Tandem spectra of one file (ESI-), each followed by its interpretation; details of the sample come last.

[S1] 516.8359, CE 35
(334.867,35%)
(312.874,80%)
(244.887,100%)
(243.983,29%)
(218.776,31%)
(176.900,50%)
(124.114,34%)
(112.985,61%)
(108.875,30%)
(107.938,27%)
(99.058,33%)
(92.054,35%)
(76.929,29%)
Reads as inorganic or metal-containing ion. The spectrum may be mixed. Observed at 0.8 min.

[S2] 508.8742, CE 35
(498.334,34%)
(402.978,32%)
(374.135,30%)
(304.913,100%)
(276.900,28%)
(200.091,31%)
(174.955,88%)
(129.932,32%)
Reads as inorganic or metal-containing ion. The spectrum may be mixed. Observed at 0.8 min.

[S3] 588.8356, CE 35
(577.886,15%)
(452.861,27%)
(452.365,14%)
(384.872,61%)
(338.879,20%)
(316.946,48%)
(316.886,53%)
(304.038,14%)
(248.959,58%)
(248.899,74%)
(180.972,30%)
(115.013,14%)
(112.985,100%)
Reads as inorganic or metal-containing ion. The spectrum may be mixed. Observed at 0.8 min.

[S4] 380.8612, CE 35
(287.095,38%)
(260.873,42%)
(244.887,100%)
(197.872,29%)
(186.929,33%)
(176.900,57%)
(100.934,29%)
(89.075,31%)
Reads as inorganic or metal-containing ion. The spectrum may be mixed. Observed at 0.8 min.

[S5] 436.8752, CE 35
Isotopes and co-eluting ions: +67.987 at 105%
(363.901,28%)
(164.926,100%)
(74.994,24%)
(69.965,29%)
Reads as inorganic or metal-containing ion. Observed at 0.8 min.

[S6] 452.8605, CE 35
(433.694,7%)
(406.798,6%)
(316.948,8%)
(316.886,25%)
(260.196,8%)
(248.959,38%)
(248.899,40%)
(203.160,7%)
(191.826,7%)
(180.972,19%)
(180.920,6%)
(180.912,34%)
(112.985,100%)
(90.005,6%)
Reads as inorganic or metal-containing ion. The spectrum may be mixed. Observed at 0.9 min.

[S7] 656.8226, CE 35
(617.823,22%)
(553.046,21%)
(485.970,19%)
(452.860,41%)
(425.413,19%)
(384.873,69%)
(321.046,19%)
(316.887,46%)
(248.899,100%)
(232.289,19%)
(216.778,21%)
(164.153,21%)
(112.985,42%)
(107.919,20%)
Reads as inorganic or metal-containing ion. The spectrum may be mixed. Observed at 0.9 min.

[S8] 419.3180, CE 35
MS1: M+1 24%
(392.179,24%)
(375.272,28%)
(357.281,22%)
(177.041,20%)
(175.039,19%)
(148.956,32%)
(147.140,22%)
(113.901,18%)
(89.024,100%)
No annotation. Observed at 0.9 min.

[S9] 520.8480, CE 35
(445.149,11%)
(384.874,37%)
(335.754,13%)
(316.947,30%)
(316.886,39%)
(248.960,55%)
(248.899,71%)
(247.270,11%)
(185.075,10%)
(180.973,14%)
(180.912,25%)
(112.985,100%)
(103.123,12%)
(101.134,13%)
Reads as inorganic or metal-containing ion. The spectrum may be mixed. Observed at 0.9 min.

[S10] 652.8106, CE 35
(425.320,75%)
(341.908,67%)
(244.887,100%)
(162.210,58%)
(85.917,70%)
Reads as inorganic or metal-containing ion. Observed at 0.9 min.

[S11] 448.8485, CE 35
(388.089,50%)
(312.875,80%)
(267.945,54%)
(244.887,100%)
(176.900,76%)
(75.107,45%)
Reads as inorganic or metal-containing ion. A better scan would help confirm this. The spectrum may be mixed. Observed at 0.9 min.

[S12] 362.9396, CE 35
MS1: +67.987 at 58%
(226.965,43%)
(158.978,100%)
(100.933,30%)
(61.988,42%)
Reads as inorganic or metal-containing ion. Observed at 0.9 min.

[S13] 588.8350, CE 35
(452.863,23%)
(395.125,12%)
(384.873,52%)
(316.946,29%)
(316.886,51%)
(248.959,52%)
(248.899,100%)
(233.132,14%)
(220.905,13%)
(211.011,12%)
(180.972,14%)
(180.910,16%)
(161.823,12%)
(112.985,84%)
Reads as inorganic or metal-containing ion. The spectrum may be mixed. Observed at 0.9 min.

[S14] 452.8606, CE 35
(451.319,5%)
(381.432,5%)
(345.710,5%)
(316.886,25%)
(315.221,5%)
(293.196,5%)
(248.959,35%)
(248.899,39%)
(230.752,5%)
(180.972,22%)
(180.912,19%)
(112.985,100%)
Reads as inorganic or metal-containing ion. The spectrum may be mixed. Observed at 0.9 min.

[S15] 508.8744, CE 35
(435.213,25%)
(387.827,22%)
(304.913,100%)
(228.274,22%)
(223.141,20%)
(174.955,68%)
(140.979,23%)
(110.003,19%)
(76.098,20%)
Reads as inorganic or metal-containing ion. A better scan would help confirm this. The spectrum may be mixed. Observed at 0.9 min.

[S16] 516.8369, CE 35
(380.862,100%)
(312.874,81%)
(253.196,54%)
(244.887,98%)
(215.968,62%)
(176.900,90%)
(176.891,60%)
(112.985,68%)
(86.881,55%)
Reads as inorganic or metal-containing ion. The spectrum may be mixed. Observed at 0.9 min.

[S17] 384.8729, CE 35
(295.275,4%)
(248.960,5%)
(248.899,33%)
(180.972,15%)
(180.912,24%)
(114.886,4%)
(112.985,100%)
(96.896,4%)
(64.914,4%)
Reads as inorganic or metal-containing ion. The spectrum may be mixed. Observed at 0.9 min.

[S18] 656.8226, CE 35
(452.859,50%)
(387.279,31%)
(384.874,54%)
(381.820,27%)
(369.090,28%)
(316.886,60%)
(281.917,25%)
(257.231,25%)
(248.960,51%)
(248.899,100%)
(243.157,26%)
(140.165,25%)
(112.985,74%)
Reads as inorganic or metal-containing ion. The spectrum may be mixed. Observed at 0.9 min.

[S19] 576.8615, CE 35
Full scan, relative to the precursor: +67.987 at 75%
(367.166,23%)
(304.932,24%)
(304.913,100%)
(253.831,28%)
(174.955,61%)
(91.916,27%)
Reads as inorganic or metal-containing ion. Observed at 0.9 min.

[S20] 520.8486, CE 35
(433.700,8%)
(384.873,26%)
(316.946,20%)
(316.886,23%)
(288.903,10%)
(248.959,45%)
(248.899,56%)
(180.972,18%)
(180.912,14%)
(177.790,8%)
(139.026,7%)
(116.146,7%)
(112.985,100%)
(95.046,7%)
Reads as inorganic or metal-containing ion. The spectrum may be mixed. Observed at 0.9 min.

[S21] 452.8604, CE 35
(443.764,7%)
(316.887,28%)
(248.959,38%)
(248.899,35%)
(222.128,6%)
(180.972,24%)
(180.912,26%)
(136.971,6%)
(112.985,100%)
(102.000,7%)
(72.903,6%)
Reads as inorganic or metal-containing ion. The spectrum may be mixed. Observed at 1.0 min.

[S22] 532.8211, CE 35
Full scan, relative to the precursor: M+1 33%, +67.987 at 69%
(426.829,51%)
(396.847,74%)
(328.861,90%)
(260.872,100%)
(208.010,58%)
Reads as inorganic or metal-containing ion. Observed at 1.0 min.

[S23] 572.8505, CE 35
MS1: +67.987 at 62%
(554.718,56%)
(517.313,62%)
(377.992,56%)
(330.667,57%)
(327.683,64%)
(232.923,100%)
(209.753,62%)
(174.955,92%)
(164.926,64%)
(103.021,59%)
Reads as inorganic or metal-containing ion. Observed at 1.0 min.

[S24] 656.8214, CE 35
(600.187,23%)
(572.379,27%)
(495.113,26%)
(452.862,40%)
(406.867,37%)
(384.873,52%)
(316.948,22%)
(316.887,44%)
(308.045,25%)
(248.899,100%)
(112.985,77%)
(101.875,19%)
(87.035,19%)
Reads as inorganic or metal-containing ion. The spectrum may be mixed. Observed at 1.0 min.

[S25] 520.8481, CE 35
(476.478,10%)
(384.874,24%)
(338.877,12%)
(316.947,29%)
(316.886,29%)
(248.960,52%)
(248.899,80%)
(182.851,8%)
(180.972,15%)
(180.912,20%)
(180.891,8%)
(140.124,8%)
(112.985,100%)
Reads as inorganic or metal-containing ion. The spectrum may be mixed. Observed at 1.0 min.

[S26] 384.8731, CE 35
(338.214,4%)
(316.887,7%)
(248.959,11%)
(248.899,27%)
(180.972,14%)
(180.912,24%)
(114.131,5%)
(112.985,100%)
Reads as inorganic or metal-containing ion. The spectrum may be mixed. Observed at 1.0 min.

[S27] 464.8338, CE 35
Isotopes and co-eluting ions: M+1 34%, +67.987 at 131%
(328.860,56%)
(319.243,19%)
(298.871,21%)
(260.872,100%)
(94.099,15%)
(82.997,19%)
Reads as inorganic or metal-containing ion. Observed at 1.0 min.

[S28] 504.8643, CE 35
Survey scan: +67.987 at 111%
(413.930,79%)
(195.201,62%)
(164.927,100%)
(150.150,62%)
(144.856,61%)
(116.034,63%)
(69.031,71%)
Reads as inorganic or metal-containing ion. A better scan would help confirm this. Observed at 1.0 min.

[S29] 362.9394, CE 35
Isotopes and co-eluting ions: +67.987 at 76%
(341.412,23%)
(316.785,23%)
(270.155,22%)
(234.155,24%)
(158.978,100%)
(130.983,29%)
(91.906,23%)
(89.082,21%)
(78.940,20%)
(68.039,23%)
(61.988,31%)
Reads as inorganic or metal-containing ion. A better scan would help confirm this. Observed at 1.0 min.

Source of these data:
Organism or sample type: Homo sapiens
Acquired on: Obitrap ID-X Tribrid
Sample: decomposition stage: Skeletonised; material: tibial bone; method: HILIC, negative ESI, metabolomics; clinical group: deceased body donor; time: 790 days post-mortem
Study: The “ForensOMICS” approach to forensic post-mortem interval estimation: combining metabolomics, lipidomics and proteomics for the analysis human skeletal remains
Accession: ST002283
